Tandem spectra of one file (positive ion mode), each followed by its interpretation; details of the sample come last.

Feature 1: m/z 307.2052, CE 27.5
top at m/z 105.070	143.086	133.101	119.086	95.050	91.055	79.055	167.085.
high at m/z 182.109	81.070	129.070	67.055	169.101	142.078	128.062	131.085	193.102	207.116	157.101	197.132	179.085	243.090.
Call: Fragment formulas: 143.086 C11H11+, 133.101 C10H13+, 119.086 C9H11+, 105.070 C8H9+, 95.050 C6H7O+, 91.055 C7H7+. Ion formula probably C22H27O+.

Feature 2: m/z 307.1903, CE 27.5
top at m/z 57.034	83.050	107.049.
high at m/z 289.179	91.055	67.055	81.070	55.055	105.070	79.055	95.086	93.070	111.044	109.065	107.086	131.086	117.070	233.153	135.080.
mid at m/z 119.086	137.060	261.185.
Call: Fragment formulas: 289.179 C18H25O3+, 107.049 C7H7O+, 83.050 C5H7O+, 57.034 C3H5O+. A weak lead: FA 18:5;O2, C18H26O4, [M+H]+.

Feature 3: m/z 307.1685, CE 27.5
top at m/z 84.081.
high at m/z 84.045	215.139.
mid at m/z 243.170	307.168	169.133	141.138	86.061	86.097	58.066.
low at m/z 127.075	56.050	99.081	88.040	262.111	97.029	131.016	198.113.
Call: Ranked ion formulas (unconfirmed): C13H27N2O4S+ (score 0.81, explains 92%). If right, neutral C13H26N2O4S, [M+H]+. Assuming C13H27N2O4S+: fragment formulas: 243.170 C12H23N2O3+, 215.139 C10H19N2O3+, 169.133 C9H17N2O+, 141.138 C8H17N2+, 84.081 C5H10N+, 84.045 C4H6NO+.

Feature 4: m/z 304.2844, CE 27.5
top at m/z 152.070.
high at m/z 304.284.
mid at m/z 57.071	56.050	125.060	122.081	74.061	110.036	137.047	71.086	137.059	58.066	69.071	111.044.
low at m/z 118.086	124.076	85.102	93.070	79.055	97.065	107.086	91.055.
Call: Fragment formulas: 122.081 C4H12NO3+, 74.061 C3H8NO+, 71.086 C5H11+, 58.066 C3H8N+, 57.071 C4H9+, 56.050 C3H6N+. Likely formula C17H37NO3 ([M+H]+, ion C17H38NO3+).

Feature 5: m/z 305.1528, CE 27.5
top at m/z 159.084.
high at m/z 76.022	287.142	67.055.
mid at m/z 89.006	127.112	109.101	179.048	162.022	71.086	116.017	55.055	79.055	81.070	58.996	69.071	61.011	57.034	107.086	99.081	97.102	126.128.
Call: Main product ions: 287.142 C13H23N2O3S+, 159.084 C8H15OS+, 127.112 C8H15O+, 89.006 C3H5OS+, 76.022 C2H6NS+, 67.055 C5H7+. Likely formula C13H24N2O4S ([M+H]+, ion C13H25N2O4S+).
Candidates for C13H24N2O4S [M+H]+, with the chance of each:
22% CCCCCC(=O)CCSCC(N)C(=O)NCC(=O)O (in silico)
78% other

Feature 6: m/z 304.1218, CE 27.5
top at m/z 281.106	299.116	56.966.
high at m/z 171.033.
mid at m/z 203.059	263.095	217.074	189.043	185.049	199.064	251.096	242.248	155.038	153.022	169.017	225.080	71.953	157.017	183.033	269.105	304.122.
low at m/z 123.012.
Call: Likely calcium adduct ion: CaC15H22NO3+.

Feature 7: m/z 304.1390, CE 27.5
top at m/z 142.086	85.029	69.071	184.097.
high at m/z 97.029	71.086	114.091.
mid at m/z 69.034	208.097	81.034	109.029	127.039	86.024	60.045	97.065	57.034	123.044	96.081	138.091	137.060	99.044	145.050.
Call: Likely formula C13H21NO7 ([M+H]+, ion C13H22NO7+).

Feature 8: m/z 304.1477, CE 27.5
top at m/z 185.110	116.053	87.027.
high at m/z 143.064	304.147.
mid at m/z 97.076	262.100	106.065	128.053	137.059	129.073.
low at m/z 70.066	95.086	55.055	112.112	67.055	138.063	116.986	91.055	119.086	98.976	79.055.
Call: Ion formula probably C16H22N3OS+.

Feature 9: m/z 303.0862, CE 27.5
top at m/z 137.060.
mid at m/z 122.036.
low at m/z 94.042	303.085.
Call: Likely formula C16H14O6 ([M+H]+, ion C16H15O6+).
Candidates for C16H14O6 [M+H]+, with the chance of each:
14% 2,3',6-Trihydroxy-4'-methoxybenzylcoumaranone, COc1ccc(CC2(O)Oc3cc(O)ccc3C2=O)cc1O
6% ferreirin, COc1ccc(C2COc3cc(O)cc(O)c3C2=O)c(O)c1
80% other

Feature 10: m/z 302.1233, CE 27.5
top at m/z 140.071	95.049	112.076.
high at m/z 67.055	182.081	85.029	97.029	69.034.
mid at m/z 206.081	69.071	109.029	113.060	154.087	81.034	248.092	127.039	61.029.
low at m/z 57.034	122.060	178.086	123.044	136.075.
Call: Likely formula C13H19NO7 ([M+H]+, ion C13H20NO7+).
Candidates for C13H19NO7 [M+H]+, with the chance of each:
39% CCC1=C(C)C(=O)N(C2OC(CO)C(O)C(O)C2O)C1=O
61% other

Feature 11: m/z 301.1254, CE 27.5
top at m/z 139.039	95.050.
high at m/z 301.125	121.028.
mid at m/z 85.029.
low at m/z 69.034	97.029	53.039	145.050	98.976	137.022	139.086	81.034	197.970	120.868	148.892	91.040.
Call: Ranked ion formulas (unconfirmed): C12H22NaO7+ (score 0.49, explains 78%). Fragments with one fitting formula: 95.050 C6H7O+, 85.029 C4H5O2+.

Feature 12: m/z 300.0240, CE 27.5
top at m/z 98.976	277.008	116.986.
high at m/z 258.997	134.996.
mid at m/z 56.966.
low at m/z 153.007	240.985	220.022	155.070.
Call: Likely calcium adduct ion: CaC6H14NO10+.

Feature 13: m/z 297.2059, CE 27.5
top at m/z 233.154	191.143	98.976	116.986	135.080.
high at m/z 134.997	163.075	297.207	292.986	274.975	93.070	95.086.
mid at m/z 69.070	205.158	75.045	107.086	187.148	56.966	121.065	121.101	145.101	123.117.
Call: Likely formula C17H28O4 ([M+H]+, ion C17H29O4+).

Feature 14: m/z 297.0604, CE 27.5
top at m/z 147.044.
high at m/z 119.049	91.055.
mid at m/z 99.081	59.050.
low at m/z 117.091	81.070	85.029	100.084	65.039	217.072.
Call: Likely Coutaric acid, O=C(C=Cc1ccc(O)cc1)OC(C(=O)O)C(O)C(=O)O (C13H12O8, [M+H]+).
Candidates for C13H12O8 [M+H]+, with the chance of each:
76% Coutaric acid, O=C(C=Cc1ccc(O)cc1)OC(C(=O)O)C(O)C(=O)O
24% other

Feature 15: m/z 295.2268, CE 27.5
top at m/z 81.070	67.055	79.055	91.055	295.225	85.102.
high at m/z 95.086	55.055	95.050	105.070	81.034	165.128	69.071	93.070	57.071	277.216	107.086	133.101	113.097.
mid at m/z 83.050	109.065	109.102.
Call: Likely formula C18H30O3 ([M+H]+, ion C18H31O3+).

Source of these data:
Source given for the study: Alsophila spinulosa
Instrument: Q Exactive
Study: Reference metabolome of Alsophila spinulosa, several tissues, redundant spectra removed
